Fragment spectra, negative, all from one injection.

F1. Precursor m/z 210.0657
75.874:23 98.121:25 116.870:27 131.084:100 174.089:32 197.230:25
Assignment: Neutral losses: HCl to 174.089. Small ions: 174.089 C6H12N3O3-. Observed at 12.6 min. Energy setting: 53.

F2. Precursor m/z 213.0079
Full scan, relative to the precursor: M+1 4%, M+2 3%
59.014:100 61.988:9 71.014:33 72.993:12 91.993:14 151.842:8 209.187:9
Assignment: Small ions: 72.993 C2HO3-, 71.014 C3H3O2-, 59.014 C2H3O2-. Ranked ion formulas (unconfirmed): C5H9O7S- (60% of fragment height). Observed at 12.1 min. Energy setting: 53.

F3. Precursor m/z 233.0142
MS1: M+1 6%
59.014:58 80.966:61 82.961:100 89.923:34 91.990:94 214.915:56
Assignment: Likely inorganic or metal-containing ion. Confidence 0.65. Observed at 12.1 min. Energy setting: 53.

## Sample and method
Instrument: Thermo Q Exactive Orbitrap
Sample: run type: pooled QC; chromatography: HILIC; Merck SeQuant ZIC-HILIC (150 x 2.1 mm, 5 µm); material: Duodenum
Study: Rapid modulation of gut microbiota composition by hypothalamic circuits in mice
